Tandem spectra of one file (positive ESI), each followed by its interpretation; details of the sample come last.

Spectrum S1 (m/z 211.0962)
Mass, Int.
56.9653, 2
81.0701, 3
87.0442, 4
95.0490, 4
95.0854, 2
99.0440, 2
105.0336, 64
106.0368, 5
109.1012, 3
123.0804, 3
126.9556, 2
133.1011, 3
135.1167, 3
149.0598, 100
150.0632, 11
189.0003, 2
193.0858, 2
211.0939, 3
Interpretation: [M+H]+ of C11H14O4; best candidate, uncertain: 2-(2-Hydroxyethoxy)ethyl benzoate, O=C(OCCOCCO)c1ccccc1. Likely class: Benzene and substituted derivatives. (p = 0.61). Retention time: 0.4 min.
Fragment ions: 105.0336: C7H5O+ | 149.0598: C9H9O2+ (C2H6O2 lost)
Ranked candidates for C11H14O4 [M+H]+: 2-(2-Hydroxyethoxy)ethyl benzoate, O=C(OCCOCCO)c1ccccc1, p=0.61 | something else, p=0.39

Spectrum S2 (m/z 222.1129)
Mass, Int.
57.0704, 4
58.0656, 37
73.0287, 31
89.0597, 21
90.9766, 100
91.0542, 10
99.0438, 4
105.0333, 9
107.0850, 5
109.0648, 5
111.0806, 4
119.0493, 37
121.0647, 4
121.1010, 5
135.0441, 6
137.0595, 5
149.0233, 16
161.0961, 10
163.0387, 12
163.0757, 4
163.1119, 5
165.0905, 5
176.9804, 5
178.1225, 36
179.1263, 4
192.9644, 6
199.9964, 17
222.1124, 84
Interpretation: Best ion formula, uncertain: C12H16NO3+. (p = 0.61). Retention time: 0.4 min.
Fragment ions: 57.0704: C4H9+ | 58.0656: C3H8N+ | 73.0287: C3H5O2+ | 91.0542: C7H7+ | 99.0438: C5H7O2+ | 105.0333: C7H5O+ | 107.0850: C8H11+ | 109.0648: C7H9O+ | 111.0806: C7H11O+ | 119.0493: C8H7O+ | 121.1010: C9H13+ | 135.0441: C8H7O2+ (C4H9NO lost) | 137.0595: C8H9O2+ (C4H7NO lost) | 149.0233: C8H5O3+ (C4H11N lost) | 161.0961: C11H13O+ (CH3NO2 lost) | 163.0387: C9H7O3+ (C3H9N lost) | 163.0757: C10H11O2+ (C2H5NO lost) | 163.1119: C11H15O+ (CHNO2 lost) | 165.0905: C10H13O2+ (C2H3NO lost) | 178.1225: C11H16NO+ (CO2 lost) | 222.1124: C12H16NO3+ (precursor)

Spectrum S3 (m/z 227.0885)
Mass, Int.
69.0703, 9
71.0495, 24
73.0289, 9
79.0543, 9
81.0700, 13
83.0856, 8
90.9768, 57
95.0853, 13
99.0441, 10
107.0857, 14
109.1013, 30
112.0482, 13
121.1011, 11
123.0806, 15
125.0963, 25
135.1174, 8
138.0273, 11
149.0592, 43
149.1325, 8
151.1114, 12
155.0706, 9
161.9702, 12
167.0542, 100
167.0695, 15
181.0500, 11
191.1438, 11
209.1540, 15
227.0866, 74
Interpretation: Likely metal adduct ion. A better scan would help confirm this. (p = 0.79). Retention time: 0.3 min.

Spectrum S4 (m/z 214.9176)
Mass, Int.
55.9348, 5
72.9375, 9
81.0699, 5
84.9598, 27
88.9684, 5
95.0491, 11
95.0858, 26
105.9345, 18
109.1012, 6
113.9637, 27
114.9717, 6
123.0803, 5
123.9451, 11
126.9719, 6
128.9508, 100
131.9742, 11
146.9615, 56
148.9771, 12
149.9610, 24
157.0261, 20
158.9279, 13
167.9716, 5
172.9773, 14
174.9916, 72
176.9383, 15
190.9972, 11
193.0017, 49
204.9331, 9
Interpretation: Likely inorganic or metal-containing ion. (p = 0.80). Retention time: 0.4 min.

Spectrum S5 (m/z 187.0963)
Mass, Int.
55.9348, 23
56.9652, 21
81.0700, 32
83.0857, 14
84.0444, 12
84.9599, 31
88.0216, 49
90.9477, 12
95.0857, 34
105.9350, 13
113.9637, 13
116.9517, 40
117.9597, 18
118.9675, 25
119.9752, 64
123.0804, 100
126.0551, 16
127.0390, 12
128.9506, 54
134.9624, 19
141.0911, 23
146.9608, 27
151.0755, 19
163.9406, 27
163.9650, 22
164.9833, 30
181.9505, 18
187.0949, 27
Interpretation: Likely formula C9H14O4 ([M+H]+, ion C9H15O4+). Some main peaks are unassigned, so the spectrum may be mixed. Retention time: 0.4 min.

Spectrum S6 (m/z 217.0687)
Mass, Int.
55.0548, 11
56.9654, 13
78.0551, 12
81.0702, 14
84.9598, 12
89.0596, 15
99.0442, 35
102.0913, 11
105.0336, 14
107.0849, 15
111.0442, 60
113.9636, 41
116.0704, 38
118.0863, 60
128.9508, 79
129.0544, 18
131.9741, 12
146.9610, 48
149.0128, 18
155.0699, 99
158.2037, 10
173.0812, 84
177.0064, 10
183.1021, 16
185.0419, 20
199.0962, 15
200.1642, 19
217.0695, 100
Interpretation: Best ion formula, uncertain: C7H14NaO6+. This spectrum alone may not be enough to confirm it. Retention time: 0.3 min.

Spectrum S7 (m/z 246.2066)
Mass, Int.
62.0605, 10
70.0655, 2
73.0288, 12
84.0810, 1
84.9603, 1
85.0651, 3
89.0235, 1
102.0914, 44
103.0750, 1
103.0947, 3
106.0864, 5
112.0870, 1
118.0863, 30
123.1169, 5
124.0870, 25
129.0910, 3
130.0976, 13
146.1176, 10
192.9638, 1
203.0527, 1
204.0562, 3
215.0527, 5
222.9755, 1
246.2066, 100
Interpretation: Likely formula C13H27NO3 ([M+H]+, ion C13H28NO3+). A better scan would help confirm this. (p = 0.86). Retention time: 0.3 min.
Fragment ions: 62.0605: C2H8NO+ | 73.0288: C3H5O2+ | 85.0651: C5H9O+ | 102.0914: C5H12NO+ | 106.0864: C4H12NO2+ | 118.0863: C5H12NO2+ | 123.1169: C9H15+ | 129.0910: C7H13O2+ | 146.1176: C7H16NO2+ | 246.2066: C13H28NO3+ (precursor)
Ranked candidates for C13H27NO3 [M+H]+: CC1(C)CC(O)CC(C)(C)N1CCOCCO (in silico), p=0.15 | CC1(C)CC(OCCO)CC(C)(C)N1CCO, p=0.04 | CC(C)(O)CON1C(C)(C)CC(O)CC1(C)C, p=0.03 | something else, p=0.78

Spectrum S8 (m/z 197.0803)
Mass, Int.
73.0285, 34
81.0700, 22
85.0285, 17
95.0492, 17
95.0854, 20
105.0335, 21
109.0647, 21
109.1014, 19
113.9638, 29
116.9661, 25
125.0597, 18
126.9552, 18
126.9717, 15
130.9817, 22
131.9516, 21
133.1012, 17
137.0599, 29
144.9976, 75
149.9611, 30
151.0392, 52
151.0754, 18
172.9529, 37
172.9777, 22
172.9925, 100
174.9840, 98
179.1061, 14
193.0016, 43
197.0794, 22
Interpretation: Composition C10H13O4+; not identified further. A better scan would help confirm this. Some main peaks are unassigned, so the spectrum may be mixed. Retention time: 0.4 min.

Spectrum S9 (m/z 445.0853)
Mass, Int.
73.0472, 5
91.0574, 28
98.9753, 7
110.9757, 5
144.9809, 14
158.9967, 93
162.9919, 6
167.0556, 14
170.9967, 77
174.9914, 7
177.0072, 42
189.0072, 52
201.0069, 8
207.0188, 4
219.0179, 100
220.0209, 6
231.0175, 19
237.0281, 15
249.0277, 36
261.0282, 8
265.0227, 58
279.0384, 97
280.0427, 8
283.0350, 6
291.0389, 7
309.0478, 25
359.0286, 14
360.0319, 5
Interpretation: Precursor loses C6H12O6 to 265.0227. Candidate ion formulas, none certain: C16H21N4O7S2+ (100% of fragment height). Retention time: 0.3 min.

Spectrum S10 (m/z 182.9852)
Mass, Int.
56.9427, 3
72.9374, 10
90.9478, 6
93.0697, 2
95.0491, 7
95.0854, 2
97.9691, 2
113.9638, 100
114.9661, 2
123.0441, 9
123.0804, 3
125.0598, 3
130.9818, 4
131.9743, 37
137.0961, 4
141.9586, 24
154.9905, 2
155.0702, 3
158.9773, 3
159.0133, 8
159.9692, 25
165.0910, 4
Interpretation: Likely inorganic or metal-containing ion. (p = 0.80). Retention time: 0.4 min.

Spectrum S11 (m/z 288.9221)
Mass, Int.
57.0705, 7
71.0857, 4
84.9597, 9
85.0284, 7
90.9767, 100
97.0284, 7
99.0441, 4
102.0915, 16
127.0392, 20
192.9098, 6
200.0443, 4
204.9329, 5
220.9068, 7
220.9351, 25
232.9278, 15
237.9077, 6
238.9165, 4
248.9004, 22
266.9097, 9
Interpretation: Likely inorganic or metal-containing ion. A better scan would help confirm this. (p = 0.77). Retention time: 0.3 min.

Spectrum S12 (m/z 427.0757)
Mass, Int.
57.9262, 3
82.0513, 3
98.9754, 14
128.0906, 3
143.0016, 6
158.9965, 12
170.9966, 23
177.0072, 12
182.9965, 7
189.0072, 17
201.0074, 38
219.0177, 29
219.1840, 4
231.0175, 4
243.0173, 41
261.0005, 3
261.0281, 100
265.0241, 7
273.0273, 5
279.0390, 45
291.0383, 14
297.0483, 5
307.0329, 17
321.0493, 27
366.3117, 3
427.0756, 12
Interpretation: Unassigned. Retention time: 0.3 min.

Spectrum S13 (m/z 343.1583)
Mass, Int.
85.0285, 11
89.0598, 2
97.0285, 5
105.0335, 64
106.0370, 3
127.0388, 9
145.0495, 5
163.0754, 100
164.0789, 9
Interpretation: Low-mass fragments fit 85.0285 C4H5O2+. Candidate ion formulas, none certain: C17H27O5S+ (79% of fragment height). Retention time: 0.3 min.

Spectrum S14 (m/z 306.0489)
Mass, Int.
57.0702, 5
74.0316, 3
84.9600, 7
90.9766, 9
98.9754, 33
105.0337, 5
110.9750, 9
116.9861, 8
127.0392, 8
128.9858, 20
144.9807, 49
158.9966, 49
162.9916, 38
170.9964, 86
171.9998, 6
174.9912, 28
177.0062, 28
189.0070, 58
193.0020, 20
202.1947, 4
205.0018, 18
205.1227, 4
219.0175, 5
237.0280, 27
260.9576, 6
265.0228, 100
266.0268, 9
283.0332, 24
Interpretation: Likely metal adduct ion. (p = 0.81). Retention time: 0.3 min.

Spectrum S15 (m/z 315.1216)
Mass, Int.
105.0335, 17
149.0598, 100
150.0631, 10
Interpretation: Likely Diethylene glycol dibenzoate, O=C(OCCOCCOC(=O)c1ccccc1)c1ccccc1 (C18H18O5, [M+H]+). (p = 0.84). Retention time: 0.4 min.
Fragment ions: 105.0335: C7H5O+ benzoyl | 149.0598: C9H9O2+ (piece *CCOC(=O)c1ccccc1)
Ranked candidates for C18H18O5 [M+H]+: Diethylene glycol dibenzoate, O=C(OCCOCCOC(=O)c1ccccc1)c1ccccc1, p=0.84 | something else, p=0.16

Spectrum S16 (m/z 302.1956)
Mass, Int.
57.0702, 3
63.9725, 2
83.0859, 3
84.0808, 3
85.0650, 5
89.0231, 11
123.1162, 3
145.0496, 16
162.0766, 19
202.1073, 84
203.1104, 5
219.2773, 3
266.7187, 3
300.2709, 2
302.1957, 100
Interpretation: Likely CC1(C)CC(O)CC(C)(C)N1CCOC(=O)CCC(=O)O (C15H27NO5, [M+H]+). (p = 0.72). Retention time: 0.3 min.
Fragment ions: 57.0702: C4H9+ | 85.0650: C5H9O+ | 89.0231: C3H5O3+ | 145.0496: C6H9O4+ (piece *CCOC(=O)CCC(=O)O) | 162.0766: C6H12NO4+ | 202.1073: C9H16NO4+ | 302.1957: C15H28NO5+ (precursor)
Ranked candidates for C15H27NO5 [M+H]+: CC1(C)CC(O)CC(C)(C)N1CCOC(=O)CCC(=O)O, p=0.72 | something else, p=0.28

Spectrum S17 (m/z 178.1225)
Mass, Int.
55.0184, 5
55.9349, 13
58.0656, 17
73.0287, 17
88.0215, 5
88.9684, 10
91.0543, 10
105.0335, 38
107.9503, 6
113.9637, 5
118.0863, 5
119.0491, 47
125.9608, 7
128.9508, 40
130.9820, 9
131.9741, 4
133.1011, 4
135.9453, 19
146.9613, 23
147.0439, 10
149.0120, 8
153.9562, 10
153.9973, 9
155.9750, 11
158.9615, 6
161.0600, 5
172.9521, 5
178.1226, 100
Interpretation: Likely trimethyl(phenacyl)azanium, C[N+](C)(C)CC(=O)c1ccccc1 (C11H16NO, [M]+). Retention time: 0.4 min.

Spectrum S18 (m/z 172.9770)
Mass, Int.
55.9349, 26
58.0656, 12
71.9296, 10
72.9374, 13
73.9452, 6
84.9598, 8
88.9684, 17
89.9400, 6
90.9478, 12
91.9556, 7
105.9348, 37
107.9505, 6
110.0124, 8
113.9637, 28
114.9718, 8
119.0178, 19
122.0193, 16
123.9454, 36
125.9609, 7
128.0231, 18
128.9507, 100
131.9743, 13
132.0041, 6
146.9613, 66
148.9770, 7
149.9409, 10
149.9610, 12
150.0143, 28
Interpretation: Likely inorganic or metal-containing ion. (p = 0.80). Retention time: 0.3 min.

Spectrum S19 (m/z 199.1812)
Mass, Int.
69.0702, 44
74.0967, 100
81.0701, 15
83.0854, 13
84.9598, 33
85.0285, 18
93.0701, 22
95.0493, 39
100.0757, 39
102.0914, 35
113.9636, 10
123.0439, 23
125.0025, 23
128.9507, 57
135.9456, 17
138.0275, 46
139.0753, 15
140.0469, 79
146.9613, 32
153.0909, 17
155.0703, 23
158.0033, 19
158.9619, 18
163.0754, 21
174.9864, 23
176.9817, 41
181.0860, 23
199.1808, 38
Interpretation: Best ion formula, uncertain: C11H23N2O+. This spectrum alone may not be enough to confirm it. Some main peaks are unassigned, so the spectrum may be mixed. Retention time: 0.4 min.

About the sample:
Acquired on: Q Exactive
Run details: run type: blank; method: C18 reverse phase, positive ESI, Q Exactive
